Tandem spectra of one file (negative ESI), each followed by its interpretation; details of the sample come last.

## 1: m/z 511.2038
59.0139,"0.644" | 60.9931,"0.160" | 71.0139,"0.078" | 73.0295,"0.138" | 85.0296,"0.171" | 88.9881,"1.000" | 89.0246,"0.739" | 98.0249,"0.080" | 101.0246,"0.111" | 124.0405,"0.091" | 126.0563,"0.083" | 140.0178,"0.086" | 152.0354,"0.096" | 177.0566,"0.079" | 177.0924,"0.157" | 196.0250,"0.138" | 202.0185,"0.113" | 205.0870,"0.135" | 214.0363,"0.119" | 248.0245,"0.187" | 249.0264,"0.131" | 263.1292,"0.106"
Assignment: Best ion formula, uncertain: C21H35O14-. Estimated probability 0.81. Energy setting: 27.5.
Annotated peaks: m/z 59.0139 C2H3O2-; m/z 60.9931 CHO3-; m/z 71.0139 C3H3O2-; m/z 73.0295 C3H5O2-; m/z 85.0296 C4H5O2-; m/z 88.9881 C2HO4-; m/z 89.0246 C3H5O3-; m/z 101.0246 C4H5O3-; m/z 177.0566 C10H9O3-; m/z 177.0924 C11H13O2-; m/z 205.0870 C12H13O3-; m/z 249.0264 C8H9O9-; m/z 263.1292 C15H19O4-

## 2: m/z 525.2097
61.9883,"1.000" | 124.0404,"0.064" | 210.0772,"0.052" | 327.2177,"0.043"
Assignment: Formula candidates: C24H33N2O11- (score 0.45, explains 100%); C25H37N2O6S2- (score 0.10, explains 100%). Fragments with one fitting formula: 124.0404 C6H6NO2-. Energy setting: 27.5.

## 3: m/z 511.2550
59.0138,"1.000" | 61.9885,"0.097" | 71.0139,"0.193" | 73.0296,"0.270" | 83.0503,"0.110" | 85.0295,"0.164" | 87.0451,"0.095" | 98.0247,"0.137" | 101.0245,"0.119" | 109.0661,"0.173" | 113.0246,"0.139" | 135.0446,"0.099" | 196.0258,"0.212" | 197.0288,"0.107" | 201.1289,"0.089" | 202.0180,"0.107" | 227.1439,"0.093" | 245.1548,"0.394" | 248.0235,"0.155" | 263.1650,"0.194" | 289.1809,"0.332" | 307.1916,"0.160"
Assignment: Fragments with one fitting formula: 113.0246 C5H5O3-, 109.0661 C7H9O-, 101.0245 C4H5O3-, 98.0247 C4H4NO2-, 87.0451 C4H7O2-, 85.0295 C4H5O2-, 83.0503 C5H7O-, 73.0296 C3H5O2-, 71.0139 C3H3O2-, 59.0138 C2H3O2-. Energy setting: 27.5.

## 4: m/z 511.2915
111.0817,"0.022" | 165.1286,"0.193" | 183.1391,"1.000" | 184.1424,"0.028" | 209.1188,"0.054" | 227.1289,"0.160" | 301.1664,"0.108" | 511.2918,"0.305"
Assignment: Best ion formula, uncertain: C27H43O9-. Energy setting: 27.5.
Annotated peaks: m/z 165.1286 C11H17O-; m/z 183.1391 C11H19O2-; m/z 209.1188 C12H17O3-; m/z 227.1289 C12H19O4-; m/z 301.1664 C15H25O6-; m/z 511.2918 C27H43O9- (precursor)

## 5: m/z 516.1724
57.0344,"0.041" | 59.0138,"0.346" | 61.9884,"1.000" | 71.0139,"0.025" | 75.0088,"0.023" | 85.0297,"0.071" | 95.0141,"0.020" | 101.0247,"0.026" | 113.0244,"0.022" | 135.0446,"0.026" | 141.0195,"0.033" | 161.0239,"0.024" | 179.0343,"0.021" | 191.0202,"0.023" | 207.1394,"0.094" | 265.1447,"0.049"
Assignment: Fragments with one fitting formula: 85.0297 C4H5O2-, 59.0138 C2H3O2-. Energy setting: 27.5.

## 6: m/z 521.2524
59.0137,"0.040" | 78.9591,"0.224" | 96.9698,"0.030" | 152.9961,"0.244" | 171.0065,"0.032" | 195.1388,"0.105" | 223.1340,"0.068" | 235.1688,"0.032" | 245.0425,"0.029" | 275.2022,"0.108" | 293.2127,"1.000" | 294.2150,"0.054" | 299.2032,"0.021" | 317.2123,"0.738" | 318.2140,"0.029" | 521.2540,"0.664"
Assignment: A weak lead: LPG 18:3;O, C24H43O10P, [M-H]-. Estimated probability 0.85. Energy setting: 27.5.
Annotated peaks: m/z 59.0137 C2H3O2-; m/z 78.9591 O3P-; m/z 152.9961 C3H6O5P-; m/z 195.1388 C12H19O2-; m/z 223.1340 C13H19O3-; m/z 275.2022 C18H27O2-; m/z 293.2127 C18H29O3-; m/z 317.2123 C20H29O3-; m/z 521.2540 C24H42O10P- (precursor)

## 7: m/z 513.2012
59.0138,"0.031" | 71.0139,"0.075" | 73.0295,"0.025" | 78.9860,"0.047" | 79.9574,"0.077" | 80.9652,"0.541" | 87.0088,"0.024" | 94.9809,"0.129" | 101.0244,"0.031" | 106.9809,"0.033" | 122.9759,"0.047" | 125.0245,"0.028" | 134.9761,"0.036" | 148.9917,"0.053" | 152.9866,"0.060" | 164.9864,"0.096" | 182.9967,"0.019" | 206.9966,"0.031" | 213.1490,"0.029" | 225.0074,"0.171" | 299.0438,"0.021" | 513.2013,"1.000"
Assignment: A weak lead: SQDG 12:0, C21H38O12S, [M-H]-. Estimated probability 0.67. Energy setting: 27.5.
Annotated peaks: m/z 59.0138 C2H3O2-; m/z 71.0139 C3H3O2-; m/z 73.0295 C3H5O2-; m/z 78.9860 CH3O2S-; m/z 80.9652 HO3S-; m/z 87.0088 C3H3O3-; m/z 94.9809 CH3O3S-; m/z 101.0244 C4H5O3-; m/z 106.9809 C2H3O3S-; m/z 122.9759 C2H3O4S-; m/z 125.0245 C6H5O3-; m/z 134.9761 C3H3O4S-; m/z 148.9917 C4H5O4S-; m/z 152.9866 C3H5O5S-; m/z 164.9864 C4H5O5S-; m/z 206.9966 C6H7O6S-; m/z 213.1490 C12H21O3-; m/z 225.0074 C6H9O7S-; m/z 513.2013 C21H37O12S- (precursor)

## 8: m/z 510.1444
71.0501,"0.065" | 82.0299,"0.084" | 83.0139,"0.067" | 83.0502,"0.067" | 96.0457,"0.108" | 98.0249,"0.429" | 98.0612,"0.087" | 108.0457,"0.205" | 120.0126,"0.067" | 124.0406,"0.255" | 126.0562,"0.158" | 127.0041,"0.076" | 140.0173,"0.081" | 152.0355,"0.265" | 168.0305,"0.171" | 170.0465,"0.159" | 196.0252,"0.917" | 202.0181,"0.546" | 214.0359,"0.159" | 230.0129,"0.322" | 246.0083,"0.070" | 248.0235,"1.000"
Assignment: Formula candidates: C23H28NO10S- (score 0.89, explains 100%). If right, neutral C23H29NO10S, [M-H]-. Assuming C23H28NO10S-: main product ions: 248.0235 C8H10NO6S-, 246.0083 C8H8NO6S-, 230.0129 C8H8NO5S-, 214.0359 C8H8NO6-, 202.0181 C7H8NO4S-, 196.0252 C8H6NO5-, 170.0465 C7H8NO4-, 168.0305 C7H6NO4-, 152.0355 C7H6NO3-, 140.0173 C6H6NOS-, 127.0041 C5H3O4-, 126.0562 C6H8NO2-, 124.0406 C6H6NO2-, 120.0126 C3H6NO2S-, 108.0457 C6H6NO-, 98.0612 C5H8NO-, 98.0249 C4H4NO2-, 96.0457 C5H6NO-, 83.0502 C5H7O-, 83.0139 C4H3O2-, 82.0299 C4H4NO-, 71.0501 C4H7O-. Energy setting: 27.5.

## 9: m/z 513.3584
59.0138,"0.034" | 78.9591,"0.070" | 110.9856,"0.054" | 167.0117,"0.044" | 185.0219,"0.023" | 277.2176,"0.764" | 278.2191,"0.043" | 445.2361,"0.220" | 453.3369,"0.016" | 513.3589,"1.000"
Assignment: Best ion formula, uncertain: C32H49O5-. Estimated probability 0.81. Energy setting: 27.5.
Annotated peaks: m/z 59.0138 C2H3O2-; m/z 277.2176 C18H29O2-; m/z 513.3589 C32H49O5- (precursor)

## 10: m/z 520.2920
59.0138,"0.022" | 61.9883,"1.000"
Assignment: Best ion formula, uncertain: C28H42NO8-. Estimated probability 0.77. Energy setting: 27.5.

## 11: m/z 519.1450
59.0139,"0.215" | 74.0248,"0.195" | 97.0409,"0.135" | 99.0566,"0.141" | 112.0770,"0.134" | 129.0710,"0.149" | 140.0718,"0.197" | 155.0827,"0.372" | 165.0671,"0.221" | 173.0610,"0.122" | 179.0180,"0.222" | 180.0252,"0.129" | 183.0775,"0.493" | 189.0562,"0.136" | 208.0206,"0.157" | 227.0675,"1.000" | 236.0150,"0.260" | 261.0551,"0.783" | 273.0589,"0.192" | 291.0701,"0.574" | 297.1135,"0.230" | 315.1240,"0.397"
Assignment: Formula candidates: C24H27N2O9S- (score 0.21, explains 100%). Fragments with one fitting formula: 155.0827 C7H11N2O2-, 140.0718 C7H10NO2-, 129.0710 C10H9-, 112.0770 C6H10NO-, 99.0566 C4H7N2O-, 97.0409 C4H5N2O-, 74.0248 C2H4NO2-, 59.0139 C2H3O2-. Energy setting: 27.5.

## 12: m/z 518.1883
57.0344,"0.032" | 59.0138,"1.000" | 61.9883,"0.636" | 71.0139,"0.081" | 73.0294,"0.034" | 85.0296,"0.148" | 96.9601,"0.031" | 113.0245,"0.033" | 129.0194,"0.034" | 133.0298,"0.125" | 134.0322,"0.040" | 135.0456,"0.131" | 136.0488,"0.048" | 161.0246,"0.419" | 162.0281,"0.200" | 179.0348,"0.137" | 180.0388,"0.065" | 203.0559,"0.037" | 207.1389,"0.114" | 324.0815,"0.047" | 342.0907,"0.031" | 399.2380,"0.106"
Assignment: Best ion formula, uncertain: C22H32NO13-. Estimated probability 0.51. Energy setting: 27.5.
Annotated peaks: m/z 59.0138 C2H3O2-; m/z 71.0139 C3H3O2-; m/z 85.0296 C4H5O2-; m/z 133.0298 C8H5O2-; m/z 135.0456 C8H7O2-; m/z 161.0246 C9H5O3-; m/z 179.0348 C9H7O4-; m/z 207.1389 C13H19O2-

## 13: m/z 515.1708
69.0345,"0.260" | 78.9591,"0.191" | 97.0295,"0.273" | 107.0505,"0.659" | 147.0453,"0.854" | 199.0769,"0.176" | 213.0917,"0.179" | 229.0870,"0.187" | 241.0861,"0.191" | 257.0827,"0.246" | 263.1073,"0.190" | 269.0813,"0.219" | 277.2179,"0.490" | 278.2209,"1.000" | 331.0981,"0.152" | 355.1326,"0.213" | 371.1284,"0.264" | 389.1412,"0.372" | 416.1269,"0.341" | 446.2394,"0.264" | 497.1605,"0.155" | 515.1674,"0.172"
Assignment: C30H27O8-; most likely C30H28O8 as [M-H]-. No structure assigned. Estimated probability 0.97. Energy setting: 27.5.
Annotated peaks: m/z 69.0345 C4H5O-; m/z 97.0295 C5H5O2-; m/z 107.0505 C7H7O-; m/z 147.0453 C9H7O2-; m/z 199.0769 C13H11O2-; m/z 213.0917 C14H13O2-; m/z 229.0870 C14H13O3-; m/z 257.0827 C15H13O4-; m/z 263.1073 C18H15O2-; m/z 331.0981 C21H15O4-; m/z 371.1284 C24H19O4-; m/z 389.1412 C24H21O5-; m/z 416.1269 C25H20O6-•; m/z 497.1605 C30H25O7- (H2O lost); m/z 515.1674 C30H27O8- (precursor)

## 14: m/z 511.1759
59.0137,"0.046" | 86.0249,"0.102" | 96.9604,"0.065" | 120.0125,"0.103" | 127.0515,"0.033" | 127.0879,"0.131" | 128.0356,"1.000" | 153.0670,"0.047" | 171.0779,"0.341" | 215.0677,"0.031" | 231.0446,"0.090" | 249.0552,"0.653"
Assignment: Formula candidates: C23H31N2O9S- (score 0.67, explains 94%). If right, neutral C23H32N2O9S, [M-H]-. Assuming C23H31N2O9S-: fragment formulas: 171.0779 C7H11N2O3-, 153.0670 C7H9N2O2-, 128.0356 C5H6NO3-, 127.0879 C6H11N2O-, 120.0125 C3H6NO2S-, 96.9604 HO4S-, 86.0249 C3H4NO2-, 59.0137 C2H3O2-. Energy setting: 27.5.

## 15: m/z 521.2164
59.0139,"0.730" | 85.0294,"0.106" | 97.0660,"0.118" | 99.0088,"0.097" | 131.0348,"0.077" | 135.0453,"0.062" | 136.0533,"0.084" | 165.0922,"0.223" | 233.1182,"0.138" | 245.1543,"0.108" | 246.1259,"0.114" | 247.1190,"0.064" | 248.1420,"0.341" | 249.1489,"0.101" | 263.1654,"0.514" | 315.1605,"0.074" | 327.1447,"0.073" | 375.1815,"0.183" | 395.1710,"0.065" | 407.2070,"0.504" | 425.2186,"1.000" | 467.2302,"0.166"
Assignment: Fragments with one fitting formula: 99.0088 C4H3O3-, 97.0660 C6H9O-, 85.0294 C4H5O2-, 59.0139 C2H3O2-. Energy setting: 27.5.

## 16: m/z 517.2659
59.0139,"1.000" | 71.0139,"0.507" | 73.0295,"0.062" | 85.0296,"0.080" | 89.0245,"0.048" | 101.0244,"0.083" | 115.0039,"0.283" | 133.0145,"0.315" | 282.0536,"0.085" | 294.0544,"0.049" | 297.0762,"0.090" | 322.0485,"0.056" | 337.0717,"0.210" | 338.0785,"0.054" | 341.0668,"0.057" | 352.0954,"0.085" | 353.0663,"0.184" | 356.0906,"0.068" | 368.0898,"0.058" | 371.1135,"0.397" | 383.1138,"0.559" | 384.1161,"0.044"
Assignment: Best ion formula, uncertain: C25H41O11-. Estimated probability 0.62. Energy setting: 27.5.
Annotated peaks: m/z 59.0139 C2H3O2-; m/z 71.0139 C3H3O2-; m/z 73.0295 C3H5O2-; m/z 85.0296 C4H5O2-; m/z 89.0245 C3H5O3-; m/z 101.0244 C4H5O3-; m/z 115.0039 C4H3O4-; m/z 133.0145 C4H5O5-

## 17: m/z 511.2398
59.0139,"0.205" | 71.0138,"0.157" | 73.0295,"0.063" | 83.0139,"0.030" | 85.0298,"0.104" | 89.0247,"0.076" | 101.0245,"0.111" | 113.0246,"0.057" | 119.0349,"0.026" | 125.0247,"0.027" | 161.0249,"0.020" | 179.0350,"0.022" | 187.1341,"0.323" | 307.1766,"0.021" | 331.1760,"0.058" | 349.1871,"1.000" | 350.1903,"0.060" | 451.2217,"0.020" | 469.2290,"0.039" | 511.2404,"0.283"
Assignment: Best ion formula, uncertain: C22H39O13-. This spectrum alone may not be enough to confirm it. Estimated probability 0.68. Energy setting: 27.5.
Annotated peaks: m/z 59.0139 C2H3O2-; m/z 71.0138 C3H3O2-; m/z 73.0295 C3H5O2-; m/z 85.0298 C4H5O2-; m/z 89.0247 C3H5O3-; m/z 101.0245 C4H5O3-; m/z 113.0246 C5H5O3-; m/z 187.1341 C10H19O3-; m/z 331.1760 C16H27O7-; m/z 349.1871 C16H29O8-; m/z 511.2404 C22H39O13- (precursor)

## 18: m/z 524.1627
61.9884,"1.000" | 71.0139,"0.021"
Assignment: Formula candidates: C20H30NO15- (score 0.88, explains 100%); C31H27NO5P- (score 0.09, explains 100%). Energy setting: 27.5.

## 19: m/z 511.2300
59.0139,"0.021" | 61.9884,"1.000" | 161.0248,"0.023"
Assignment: Formula candidates: C24H35N2O10- (score 0.78, explains 100%). Energy setting: 27.5.

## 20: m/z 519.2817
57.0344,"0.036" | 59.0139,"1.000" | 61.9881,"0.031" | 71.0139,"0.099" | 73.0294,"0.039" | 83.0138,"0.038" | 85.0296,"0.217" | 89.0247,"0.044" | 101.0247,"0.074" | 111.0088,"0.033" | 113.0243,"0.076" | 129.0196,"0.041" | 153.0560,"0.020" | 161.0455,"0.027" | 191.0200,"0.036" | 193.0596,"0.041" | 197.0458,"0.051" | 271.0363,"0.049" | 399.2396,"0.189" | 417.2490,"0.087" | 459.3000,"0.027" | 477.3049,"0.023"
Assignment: Best ion formula, uncertain: C25H43O11-. Estimated probability 0.84. Energy setting: 27.5.
Annotated peaks: m/z 59.0139 C2H3O2-; m/z 71.0139 C3H3O2-; m/z 85.0296 C4H5O2-; m/z 89.0247 C3H5O3-; m/z 101.0247 C4H5O3-; m/z 113.0243 C5H5O3-; m/z 129.0196 C5H5O4-; m/z 197.0458 C9H9O5-; m/z 399.2396 C21H35O7-; m/z 417.2490 C21H37O8-

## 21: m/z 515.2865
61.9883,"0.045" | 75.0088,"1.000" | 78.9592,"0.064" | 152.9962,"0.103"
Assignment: Best ion formula, uncertain: C26H43O10-. Estimated probability 0.53. Energy setting: 27.5.
Annotated peaks: m/z 75.0088 C2H3O3-

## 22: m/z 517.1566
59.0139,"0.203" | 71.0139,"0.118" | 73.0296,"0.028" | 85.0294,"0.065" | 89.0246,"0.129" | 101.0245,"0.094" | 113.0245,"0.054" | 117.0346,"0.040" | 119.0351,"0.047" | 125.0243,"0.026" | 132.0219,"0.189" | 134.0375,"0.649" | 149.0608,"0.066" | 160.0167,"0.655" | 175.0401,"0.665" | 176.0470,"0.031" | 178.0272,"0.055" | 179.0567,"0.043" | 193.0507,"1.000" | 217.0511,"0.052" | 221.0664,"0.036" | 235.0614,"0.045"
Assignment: [M-H]- of C22H30O14; a weak lead is COc1cc(C=CC(=O)OCC2OC(CO)(OC3OC(CO)C(O)C(O)C3O)C(O)C2O)ccc1O or something close to it. Likely class: Cinnamic acids and derivatives. Estimated probability 0.52. Energy setting: 27.5.
Annotated peaks: m/z 59.0139 C2H3O2-; m/z 71.0139 C3H3O2-; m/z 85.0294 C4H5O2-; m/z 89.0246 C3H5O3-; m/z 101.0245 C4H5O3-; m/z 113.0245 C5H5O3-; m/z 117.0346 C8H5O-; m/z 119.0351 C4H7O4-; m/z 134.0375 C8H6O2-•; m/z 149.0608 C9H9O2-; m/z 175.0401 C10H7O3-; m/z 179.0567 C6H11O6-; m/z 193.0507 C10H9O4-; m/z 217.0511 C12H9O4-; m/z 235.0614 C12H11O5-
Ranked candidates for C22H30O14 [M-H]-: 16% Arillatose B, COc1cc(C=CC(=O)OCC2OC(OC3(CO)OC(CO)C(O)C3O)C(O)C(O)C2O)ccc1O; 7% COc1cc(C=CC(=O)OCC2OC(CO)(OC3OC(CO)C(O)C(O)C3O)C(O)C2O)ccc1O; 77% other

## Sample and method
Study organism: Leonurus japonicus
Mass spectrometer: Q Exactive
Project: Reference metabolome of Leonurus japonicus, several tissues, redundant spectra removed
